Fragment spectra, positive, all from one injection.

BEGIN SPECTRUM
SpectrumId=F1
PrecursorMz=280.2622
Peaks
67.0545[0.13] <C5H7+>;69.0693[0.14] <C5H9+>;81.0691[0.51] <C6H9+>;83.0849[0.17] <C6H11+>;91.0543[0.22] <C7H7+>;93.0692[0.28] <C7H9+>;95.0851[1.00] <C7H11+>;97.0632[0.10] <C6H9O+>
97.0998[0.15] <C7H13+>;100.0747[0.16] <C5H10NO+>;105.0690[0.27] <C8H9+>;107.0843[0.22] <C8H11+>;109.1005[0.61] <C8H13+>;111.0805[0.12] <C7H11O+>;114.0908[0.19] <C6H12NO+>;119.0847[0.31] <C9H11+>
121.1015[0.19];123.0799[0.11] <C8H11O+>;123.1172[0.14];133.0993[0.34] <C10H13+>;135.1151[0.12] <C10H15+>;137.1322[0.14] <C10H17+>;147.1165[0.24] <C11H15+>;151.1094[0.09]
161.1312[0.16];163.1480[0.10];219.2113[0.11];245.2243[0.19] <C18H29+>
END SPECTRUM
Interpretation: A weak lead: FA 18:2 amide, C18H33NO, [M+H]+. Confidence 0.65. Retention 7.5 min.

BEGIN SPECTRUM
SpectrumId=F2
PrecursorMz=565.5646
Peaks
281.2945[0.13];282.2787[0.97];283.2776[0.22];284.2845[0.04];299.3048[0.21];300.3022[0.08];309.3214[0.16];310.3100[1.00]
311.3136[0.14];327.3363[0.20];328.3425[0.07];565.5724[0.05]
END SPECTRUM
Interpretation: Tentative composition C36H73N2O2+. This spectrum alone may not be enough to confirm it. Retention 9.5 min.

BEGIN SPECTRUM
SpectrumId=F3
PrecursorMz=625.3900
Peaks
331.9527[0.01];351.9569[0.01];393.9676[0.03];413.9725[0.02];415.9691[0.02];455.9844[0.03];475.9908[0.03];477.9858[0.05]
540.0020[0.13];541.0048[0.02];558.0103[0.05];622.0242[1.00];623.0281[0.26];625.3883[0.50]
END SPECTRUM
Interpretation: Tentative composition C34H57O10+. This spectrum alone may not be enough to confirm it. Some main peaks are unassigned, so the spectrum may be mixed. Retention 6.7 min.

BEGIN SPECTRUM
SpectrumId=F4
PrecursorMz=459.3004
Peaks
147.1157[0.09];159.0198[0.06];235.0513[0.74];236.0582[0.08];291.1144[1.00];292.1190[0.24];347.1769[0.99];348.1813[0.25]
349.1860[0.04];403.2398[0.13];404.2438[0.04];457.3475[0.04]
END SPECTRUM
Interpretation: C28H44O3P+; most likely C28H43O3P as [M+H]+. No structure assigned. Retention 9.4 min.

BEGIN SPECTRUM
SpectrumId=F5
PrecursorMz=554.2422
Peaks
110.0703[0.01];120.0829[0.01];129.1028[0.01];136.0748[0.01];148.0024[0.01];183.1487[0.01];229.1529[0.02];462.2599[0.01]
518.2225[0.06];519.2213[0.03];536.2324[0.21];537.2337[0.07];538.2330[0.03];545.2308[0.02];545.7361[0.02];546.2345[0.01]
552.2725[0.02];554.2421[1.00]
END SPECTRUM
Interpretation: Losses from the precursor: H2O to 536.2324, 2 H2O to 518.2225. By mass alone: 110.0703 C5H8N3+. Retention 4.0 min.

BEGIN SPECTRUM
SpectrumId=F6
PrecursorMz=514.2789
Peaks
120.0792[0.11] <C8H10N+>;126.0206[0.32] <C2H8NO3S+>;129.1010[0.08];157.0981[0.08];183.1145[0.08];197.1313[0.07] <C15H17+>;199.1465[0.11] <C15H19+>;208.0627[0.10] <C7H14NO4S+>
209.1313[0.08] <C16H17+>;211.1467[0.08] <C16H19+>;225.1621[0.10] <C17H21+>;227.1414[0.28] <C16H19O+>;235.1459[0.11] <C18H19+>;241.1569[0.07] <C17H21O+>;253.1565[0.12] <C18H21O+>;307.2397[0.14] <C23H31+>
317.2240[0.27] <C24H29+>;318.2268[0.08];335.2341[1.00] <C24H31O+>;336.2383[0.27];353.2445[0.50] <C24H33O2+>;354.2477[0.12];371.2547[0.10] <C24H35O3+>;460.2478[0.38] <C26H38NO4S+>
461.2492[0.10];478.2582[0.27] <C26H40NO5S+>;479.2623[0.12];496.2683[0.11] <C26H42NO6S+>
END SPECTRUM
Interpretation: Tentatively 7-oxo-taurodeoxycholate, CC(CCC(=O)NCCS(=O)(=O)O)C1CCC2C3C(=O)CC4CC(O)CCC4(C)C3CC(O)C12C (C26H43NO7S, [M+H]+). Class: Steroids and steroid derivatives. Confidence 0.70. Retention 4.1 min.
Chance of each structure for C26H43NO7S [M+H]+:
- 7-oxo-taurodeoxycholate, CC(CCC(=O)NCCS(=O)(=O)O)C1CCC2C3C(=O)CC4CC(O)CCC4(C)C3CC(O)C12C (70%)
- other (30%)

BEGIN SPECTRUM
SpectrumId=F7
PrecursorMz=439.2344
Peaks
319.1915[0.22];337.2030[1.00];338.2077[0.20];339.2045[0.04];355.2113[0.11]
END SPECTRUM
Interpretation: Candidate ion formulas, none certain: C21H35N4O4S+ (100% of fragment height). Retention 7.6 min.

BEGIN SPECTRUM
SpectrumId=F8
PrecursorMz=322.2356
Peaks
122.0585[0.02];123.0683[0.03];136.0736[0.05];137.0826[0.02];179.1286[0.06] <C11H17NO+•>;180.1332[0.01];192.1368[0.03] <C12H18NO+>;220.1695[0.02]
262.2164[0.07];290.2093[0.55] <C18H28NO2+>;291.2122[0.10];322.2354[1.00] <C19H32NO3+ (precursor)>
END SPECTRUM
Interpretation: Tentatively methyl 12-(5-hydroxy-6-methyl-2-pyridinyl)dodecanoate, COC(=O)CCCCCCCCCCCc1ccc(O)c(C)n1 or a related isomer (C19H31NO3, [M+H]+). Confidence 0.51. Retention 4.8 min.
Chance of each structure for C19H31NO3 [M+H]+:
- methyl 12-(5-hydroxy-6-methyl-2-pyridinyl)dodecanoate, COC(=O)CCCCCCCCCCCc1ccc(O)c(C)n1 (27%)
- other (73%)

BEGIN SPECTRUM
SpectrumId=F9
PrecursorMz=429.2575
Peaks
119.0847[0.03];133.0994[0.04];135.1120[0.04];145.0995[0.03];147.1138[0.09];157.1050[0.03];159.1150[0.08] <C12H15+>;161.1310[0.04] <C12H17+>
173.1296[0.03];185.1322[0.05];199.1426[0.04];211.1430[0.03];213.1601[0.06];227.1757[0.05];245.1488[0.05] <C14H22NaO2+>;247.1698[0.05]
255.2068[0.03];261.1844[0.03];273.1820[0.04] <C18H25O2+>;319.2372[0.03];338.2537[0.03];355.2609[1.00] <C24H35O2+>;356.2626[0.39];357.2667[0.07]
373.2698[0.12];374.2750[0.04];411.2152[0.06];429.2576[0.33] <C24H38NaO5+ (precursor)>
END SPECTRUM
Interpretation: Tentative composition C24H38NaO5+. A better scan would help confirm this. Confidence 0.86. Retention 5.2 min.

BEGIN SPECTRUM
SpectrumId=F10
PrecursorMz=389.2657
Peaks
107.0838[0.11] <C8H11+>;119.0849[0.14] <C9H11+>;131.0836[0.11];133.1008[0.20] <C10H13+>;145.0999[0.22] <C11H13+>;147.1151[0.39] <C11H15+>;157.0999[0.15] <C12H13+>;159.1156[0.37] <C12H15+>
161.1306[0.25] <C12H17+>;173.1280[0.10];193.1200[0.10] <C12H17O2+>;197.1289[0.10];207.1369[0.19] <C13H19O2+>;211.1452[0.13];213.1617[0.21] <C16H21+>;227.1429[0.13]
231.1731[0.10] <C16H23O+>;245.1496[0.16];247.1657[0.18];259.1679[0.19] <C17H23O2+>;261.1816[0.16] <C17H25O2+>;337.2477[0.10];353.2445[0.31] <C24H33O2+>;354.2483[0.15]
355.2593[1.00];356.2643[0.18];371.2563[0.43] <C24H35O3+>;373.2676[0.10]
END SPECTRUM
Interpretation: Composition C24H37O4+; not identified further. Class: Steroids and steroid derivatives. Confidence 1.00. Retention 5.2 min.

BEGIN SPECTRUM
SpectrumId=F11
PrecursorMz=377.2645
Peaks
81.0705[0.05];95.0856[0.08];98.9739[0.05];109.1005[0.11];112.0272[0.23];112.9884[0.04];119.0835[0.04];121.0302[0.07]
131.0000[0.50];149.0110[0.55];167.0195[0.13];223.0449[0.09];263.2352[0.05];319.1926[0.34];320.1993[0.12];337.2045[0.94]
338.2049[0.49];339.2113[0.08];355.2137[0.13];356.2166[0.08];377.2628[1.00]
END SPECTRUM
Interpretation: Composition C21H38NaO4+; not identified further. This ion alone may not settle the call. Some main peaks are unassigned, so the spectrum may be mixed. Retention 7.5 min.

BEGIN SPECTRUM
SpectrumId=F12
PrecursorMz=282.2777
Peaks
69.0694[0.42] <C5H9+>;81.0697[0.28] <C6H9+>;83.0854[0.94] <C6H11+>;86.0601[0.36] <C4H8NO+>;93.0691[0.38] <C7H9+>;95.0849[0.60] <C7H11+>;97.0639[0.54] <C6H9O+>;97.1002[0.75] <C7H13+>
100.0747[0.58] <C5H10NO+>;107.0847[0.76] <C8H11+>;109.1002[0.49] <C8H13+>;111.0801[0.38] <C7H11O+>;111.1168[0.35] <C8H15+>;114.0910[0.70] <C6H12NO+>;121.0996[0.53] <C9H13+>;125.0949[0.48] <C8H13O+>
128.1075[0.45];135.1158[1.00] <C10H15+>;139.1107[0.34] <C9H15O+>;142.1204[0.23];149.1313[0.51] <C11H17+>;153.1273[0.25];156.1364[0.21] <C9H18NO+>;163.1484[0.33]
240.2674[0.64] <C16H34N+>;247.2407[0.30] <C18H31+>;265.2497[0.27] <C18H33O+>;282.2786[0.80] <C18H36NO+ (precursor)>
END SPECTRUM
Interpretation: A weak lead: FA 18:1 amide, C18H35NO, [M+H]+. Confidence 0.51. Retention 7.9 min.

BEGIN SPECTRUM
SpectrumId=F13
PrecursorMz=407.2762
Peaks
109.0999[0.09] <C8H13+>;145.0993[0.18] <C11H13+>;147.1164[0.17] <C11H15+>;157.1015[0.14];159.1161[0.15] <C12H15+>;191.1052[0.09] <C12H15O2+>;197.1314[0.16] <C15H17+>;199.1454[0.19]
211.1459[0.14] <C16H19+>;213.1615[0.40] <C16H21+>;225.1616[0.13];227.1408[0.12];231.1750[0.13];243.1358[0.61];244.1384[0.17];245.1510[0.12] <C16H21O2+>
253.1581[0.09];271.1680[0.10];285.1831[0.12];307.2392[0.66] <C23H31+>;308.2425[0.15];317.2253[0.09] <C24H29+>;325.2502[0.13] <C23H33O+>;335.2351[0.43] <C24H31O+>
336.2381[0.13];353.2451[1.00] <C24H33O2+>;354.2476[0.24];371.2556[0.27] <C24H35O3+>
END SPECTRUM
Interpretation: Likely 3-alpha-7-beta-12-keto, CC(CCC(=O)O)C1CCC2C3C(O)CC4CC(O)CCC4(C)C3CC(=O)C12C (C24H38O5, [M+H]+). Class: Steroids and steroid derivatives. Confidence 0.80. Retention 4.9 min.
Chance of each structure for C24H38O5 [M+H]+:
- 3-alpha-7-beta-12-keto, CC(CCC(=O)O)C1CCC2C3C(O)CC4CC(O)CCC4(C)C3CC(=O)C12C (80%)
- CC(CCC(=O)O)C1CC(=O)C2C3CCC4CC(O)CCC4(C)C3CC(O)C12C (3%)
- other (17%)

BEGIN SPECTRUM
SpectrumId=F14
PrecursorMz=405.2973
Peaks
107.0851[0.11] <C8H11+>;115.0748[0.08] <C6H11O2+>;119.0847[0.08] <C9H11+>;131.0844[0.07] <C10H11+>;133.1001[0.08] <C10H13+>;135.1161[0.08] <C10H15+>;145.1010[0.16] <C11H13+>;147.1146[0.12]
159.1165[0.20] <C12H15+>;161.1314[0.13] <C12H17+>;171.1164[0.08] <C13H15+>;173.1328[0.10];185.1307[0.13] <C14H17+>;187.1479[0.09];199.1457[0.17] <C15H19+>;201.1633[0.08] <C15H21+>
209.1297[0.08];211.1477[0.07] <C16H19+>;213.1634[0.23];227.1421[0.13];227.1781[0.12] <C17H23+>;241.1925[0.08] <C18H25+>;261.1829[0.07] <C17H25O2+>;275.1977[0.09] <C18H27O2+>
319.2393[0.13] <C24H31+>;337.2502[0.15] <C24H33O+>;369.2763[1.00] <C25H37O2+>;370.2795[0.22]
END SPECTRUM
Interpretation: Likely COC(=O)CCC(C)C1CCC2C3CC(=O)C4CC(O)CCC4(C)C3CCC12C or a close isomer (C25H40O4, [M+H]+). Class: Steroids and steroid derivatives. Confidence 0.80. Retention 6.0 min.
Chance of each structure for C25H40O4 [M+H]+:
- COC(=O)CCC(C)C1CCC2C3C(=O)CC4CC(O)CCC4(C)C3CCC12C (24%)
- COC(=O)CCC(C)C1CCC2C3CC(=O)C4CC(O)CCC4(C)C3CCC12C (8%)
- other (68%)

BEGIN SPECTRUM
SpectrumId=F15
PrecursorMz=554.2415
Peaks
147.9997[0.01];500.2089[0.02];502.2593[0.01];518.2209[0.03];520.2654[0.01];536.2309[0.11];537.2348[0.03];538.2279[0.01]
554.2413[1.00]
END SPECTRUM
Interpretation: Losses from the precursor: H2O to 536.2309, 2 H2O to 518.2209, 3 H2O to 500.2089. Candidate ion formulas, none certain: C23H40NO14+ (76% of fragment height). The first would be C23H39NO14 as [M+H]+. Under C23H40NO14+: main product ions: 536.2309 C23H38NO13+, 518.2209 C23H36NO12+, 500.2089 C23H34NO11+. Retention 4.4 min.

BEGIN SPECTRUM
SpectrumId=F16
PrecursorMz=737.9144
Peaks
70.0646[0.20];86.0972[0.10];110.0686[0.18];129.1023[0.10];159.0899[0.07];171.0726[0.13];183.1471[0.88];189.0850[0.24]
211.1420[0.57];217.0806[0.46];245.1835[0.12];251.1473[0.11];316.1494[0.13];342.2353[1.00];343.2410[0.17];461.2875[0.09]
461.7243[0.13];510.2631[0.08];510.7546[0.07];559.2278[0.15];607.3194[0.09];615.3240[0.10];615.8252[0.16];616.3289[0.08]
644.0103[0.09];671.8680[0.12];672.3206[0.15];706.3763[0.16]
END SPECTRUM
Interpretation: By mass alone: 159.0899 C10H11N2+, 70.0646 C4H8N+. Commonly read as 70.0646 (proline immonium), though other structures fit. Retention 4.5 min.

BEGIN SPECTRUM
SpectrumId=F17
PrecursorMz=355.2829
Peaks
67.0543[0.23] <C5H7+>;79.0534[0.21] <C6H7+>;81.0692[0.53] <C6H9+>;83.0861[0.09];91.0538[0.20] <C7H7+>;93.0698[0.31] <C7H9+>;95.0847[1.00] <C7H11+>;105.0682[0.19] <C8H9+>
107.0849[0.28] <C8H11+>;109.1008[0.56] <C8H13+>;119.0843[0.33] <C9H11+>;121.1003[0.37] <C9H13+>;123.0795[0.11] <C8H11O+>;123.1151[0.34] <C9H15+>;133.1006[0.52] <C10H13+>;135.1156[0.35] <C10H15+>
137.1317[0.27] <C10H17+>;147.1143[0.33];149.1313[0.26] <C11H17+>;151.1476[0.16] <C11H19+>;161.1317[0.39] <C12H17+>;163.1475[0.27] <C12H19+>;175.1471[0.38] <C13H19+>;189.1613[0.13]
245.2258[0.64] <C18H29+>;246.2263[0.14];263.2371[0.71];337.2726[0.38] <C21H37O3+>
END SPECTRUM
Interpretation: C21H39O4+; most likely C21H38O4 as [M+H]+. No structure assigned. Confidence 0.96. Retention 7.6 min.

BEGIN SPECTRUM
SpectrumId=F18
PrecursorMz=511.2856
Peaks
120.0792[0.17] <C8H10N+>;126.0206[0.24];129.1004[0.12] <C6H13N2O+>;145.0998[0.07] <C11H13+>;175.1093[0.06];183.1152[0.06] <C14H15+>;185.1303[0.07] <C14H17+>;199.1452[0.10]
208.0614[0.09];209.1295[0.08];225.1605[0.08];227.1412[0.29] <C16H19O+>;235.1461[0.10] <C18H19+>;253.1567[0.13] <C18H21O+>;293.1868[0.06];293.2247[0.07] <C22H29+>
307.2409[0.13] <C23H31+>;317.2245[0.19] <C24H29+>;335.2346[1.00] <C24H31O+>;336.2350[0.13];353.2456[0.42] <C24H33O2+>;354.2480[0.09];371.2548[0.09];460.2481[0.33]
461.2494[0.08];478.2578[0.30];479.2605[0.08];496.2699[0.12]
END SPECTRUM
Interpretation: C26H40N4NaO5+; most likely C26H40N4O5 as [M+Na]+. No structure assigned. This ion alone may not settle the call. Confidence 0.76. Retention 4.1 min.

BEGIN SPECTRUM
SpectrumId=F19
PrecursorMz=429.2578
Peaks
355.2591[0.05] <C22H36NaO2+>;373.2688[0.04] <C22H38NaO3+>;429.2581[1.00] <C24H38NaO5+ (precursor)>
END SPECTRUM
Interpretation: Composition C24H38NaO5+; not identified further. A better scan would help confirm this. Confidence 0.97. Retention 5.1 min.

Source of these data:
Species: Mus musculus
Instrument: impact
Sample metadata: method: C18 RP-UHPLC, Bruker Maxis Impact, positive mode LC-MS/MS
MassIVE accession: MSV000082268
